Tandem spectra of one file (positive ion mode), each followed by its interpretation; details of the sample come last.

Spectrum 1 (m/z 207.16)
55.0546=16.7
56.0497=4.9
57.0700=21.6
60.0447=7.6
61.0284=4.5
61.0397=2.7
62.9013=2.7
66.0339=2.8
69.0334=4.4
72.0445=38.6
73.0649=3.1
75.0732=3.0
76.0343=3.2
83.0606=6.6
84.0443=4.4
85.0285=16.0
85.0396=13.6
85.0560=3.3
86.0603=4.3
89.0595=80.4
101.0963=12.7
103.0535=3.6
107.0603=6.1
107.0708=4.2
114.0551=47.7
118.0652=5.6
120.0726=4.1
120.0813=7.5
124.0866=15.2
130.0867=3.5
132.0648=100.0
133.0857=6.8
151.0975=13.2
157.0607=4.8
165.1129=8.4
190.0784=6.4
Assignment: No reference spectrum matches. No confident formula. Low-mass fragments fit 151.0975 C7H11N4+, 133.0857 C6H13O3+, 124.0866 C6H10N3+, 120.0813 C8H10N+, 118.0652 C8H8N+, 107.0603 C6H7N2+, 101.0963 C6H13O+, 89.0595 C4H9O2+, 83.0606 C4H7N2+, 57.0700 C4H9+. Possible markers: 89.0595 (polyethylene glycol unit). RT = 10.4 min

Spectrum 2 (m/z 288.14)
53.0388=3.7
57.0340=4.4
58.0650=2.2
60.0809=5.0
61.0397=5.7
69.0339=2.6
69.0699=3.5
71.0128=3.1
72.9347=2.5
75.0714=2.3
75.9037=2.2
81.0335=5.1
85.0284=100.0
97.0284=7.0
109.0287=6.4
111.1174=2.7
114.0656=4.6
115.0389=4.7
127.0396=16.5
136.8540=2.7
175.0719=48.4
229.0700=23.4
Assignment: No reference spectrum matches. No confident formula. Low-mass fragments fit 85.0284 C4H5O2+, 81.0335 C5H5O+. Possible markers: 85.0284 (the acylcarnitine marker). RT = 10.4 min

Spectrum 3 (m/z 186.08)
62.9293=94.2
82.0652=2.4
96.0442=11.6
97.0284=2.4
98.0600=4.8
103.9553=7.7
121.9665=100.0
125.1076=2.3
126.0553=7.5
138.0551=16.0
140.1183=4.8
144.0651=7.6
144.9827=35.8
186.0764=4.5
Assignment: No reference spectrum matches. No confident formula. RT = 10.4 min

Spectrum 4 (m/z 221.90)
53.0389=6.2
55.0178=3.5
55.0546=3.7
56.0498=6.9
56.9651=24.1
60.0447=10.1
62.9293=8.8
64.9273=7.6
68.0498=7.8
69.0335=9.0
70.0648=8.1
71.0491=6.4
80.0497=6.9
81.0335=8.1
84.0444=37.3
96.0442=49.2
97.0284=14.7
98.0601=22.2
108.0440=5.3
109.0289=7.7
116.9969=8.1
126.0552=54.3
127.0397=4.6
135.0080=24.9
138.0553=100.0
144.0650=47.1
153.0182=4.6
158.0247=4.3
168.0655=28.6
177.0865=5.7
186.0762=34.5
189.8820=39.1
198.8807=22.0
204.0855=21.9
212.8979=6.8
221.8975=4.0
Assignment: Likely inorganic or metal-containing ion. This scan alone may not settle the call. RT = 10.4 min

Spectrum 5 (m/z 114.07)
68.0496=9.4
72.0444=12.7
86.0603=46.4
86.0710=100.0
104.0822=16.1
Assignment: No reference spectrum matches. No confident formula. RT = 10.4 min

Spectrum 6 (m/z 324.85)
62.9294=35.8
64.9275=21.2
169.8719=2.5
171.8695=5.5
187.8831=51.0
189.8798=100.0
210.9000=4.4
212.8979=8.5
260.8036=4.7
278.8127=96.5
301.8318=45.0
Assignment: Likely inorganic or metal-containing ion. RT = 10.4 min

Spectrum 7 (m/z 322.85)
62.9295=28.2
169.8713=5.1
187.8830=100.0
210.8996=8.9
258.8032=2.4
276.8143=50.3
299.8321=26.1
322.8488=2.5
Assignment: Likely inorganic or metal-containing ion. RT = 10.4 min

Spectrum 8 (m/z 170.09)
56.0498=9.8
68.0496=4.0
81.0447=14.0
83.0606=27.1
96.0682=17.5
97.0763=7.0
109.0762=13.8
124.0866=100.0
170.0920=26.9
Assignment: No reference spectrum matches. No confident formula. Low-mass fragments fit 56.0498 C3H6N+. RT = 10.4 min

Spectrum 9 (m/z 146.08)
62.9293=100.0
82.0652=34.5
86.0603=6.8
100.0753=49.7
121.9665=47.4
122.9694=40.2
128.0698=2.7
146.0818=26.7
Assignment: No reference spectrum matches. No confident formula. Low-mass fragments fit 100.0753 C5H10NO+, 86.0603 C4H8NO+, 82.0652 C5H8N+. RT = 10.4 min

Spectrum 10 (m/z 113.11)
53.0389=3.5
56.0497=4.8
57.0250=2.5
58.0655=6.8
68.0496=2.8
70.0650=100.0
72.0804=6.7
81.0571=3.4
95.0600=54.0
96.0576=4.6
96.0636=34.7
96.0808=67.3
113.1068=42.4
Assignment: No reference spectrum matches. No confident formula. RT = 10.5 min

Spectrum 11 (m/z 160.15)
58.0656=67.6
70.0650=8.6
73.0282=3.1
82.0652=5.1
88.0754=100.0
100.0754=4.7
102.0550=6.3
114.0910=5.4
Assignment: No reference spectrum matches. No confident formula. RT = 10.5 min

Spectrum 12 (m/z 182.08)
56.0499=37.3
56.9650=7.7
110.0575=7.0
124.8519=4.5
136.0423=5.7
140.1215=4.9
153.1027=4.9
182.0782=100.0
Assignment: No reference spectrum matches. No confident formula. Low-mass fragments fit 56.0499 C3H6N+. RT = 10.5 min

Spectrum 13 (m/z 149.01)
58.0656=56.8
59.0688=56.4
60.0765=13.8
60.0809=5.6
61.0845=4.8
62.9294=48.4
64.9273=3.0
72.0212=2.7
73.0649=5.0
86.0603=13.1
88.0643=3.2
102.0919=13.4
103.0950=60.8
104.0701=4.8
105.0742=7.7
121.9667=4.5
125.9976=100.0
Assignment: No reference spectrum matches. No confident formula. RT = 10.5 min

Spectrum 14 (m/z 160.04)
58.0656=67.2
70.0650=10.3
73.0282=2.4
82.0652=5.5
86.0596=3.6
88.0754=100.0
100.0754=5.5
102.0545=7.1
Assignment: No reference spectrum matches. No confident formula. Low-mass fragments fit 82.0652 C5H8N+. RT = 10.5 min

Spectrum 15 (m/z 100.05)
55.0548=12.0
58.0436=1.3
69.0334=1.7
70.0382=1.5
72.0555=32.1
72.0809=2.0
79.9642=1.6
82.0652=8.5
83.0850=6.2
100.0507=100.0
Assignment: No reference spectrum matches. No confident formula. Low-mass fragments fit 72.0555 C2H6N3+, 69.0334 C4H5O+. RT = 10.5 min

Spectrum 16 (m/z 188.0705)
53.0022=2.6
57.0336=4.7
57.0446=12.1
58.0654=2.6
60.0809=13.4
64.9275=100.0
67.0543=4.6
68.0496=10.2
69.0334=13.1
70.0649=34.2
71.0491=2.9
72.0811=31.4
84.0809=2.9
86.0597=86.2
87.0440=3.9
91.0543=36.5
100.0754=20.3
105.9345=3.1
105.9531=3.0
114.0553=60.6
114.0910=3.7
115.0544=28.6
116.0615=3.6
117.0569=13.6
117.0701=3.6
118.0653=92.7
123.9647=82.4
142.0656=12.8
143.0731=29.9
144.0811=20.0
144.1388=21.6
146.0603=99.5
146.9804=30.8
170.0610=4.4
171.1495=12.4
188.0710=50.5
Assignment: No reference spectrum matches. No confident formula. Low-mass fragments fit 144.0811 C10H10N+, 142.0656 C10H8N+, 118.0653 C8H8N+, 115.0544 C9H7+, 114.0553 C5H8NO2+, 91.0543 C7H7+, 69.0334 C4H5O+, 68.0496 C4H6N+, 60.0809 C3H10N+, 57.0446 C2H5N2+. Possible markers: 91.0543 (benzyl or tropylium). RT = 10.5 min

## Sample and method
Source: Homo sapiens
MS platform: Q Exactive
Study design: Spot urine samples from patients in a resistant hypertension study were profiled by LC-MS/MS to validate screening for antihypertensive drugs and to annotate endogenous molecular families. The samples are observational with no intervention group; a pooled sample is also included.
Method: pHILIC, Q Exactive, positive mode MS/MS
Extract: chloroform/methanol/water (1:3:1)
Material: urine
Smoking: NonSmoker
Clinical group: resistant hypertension patients
Project: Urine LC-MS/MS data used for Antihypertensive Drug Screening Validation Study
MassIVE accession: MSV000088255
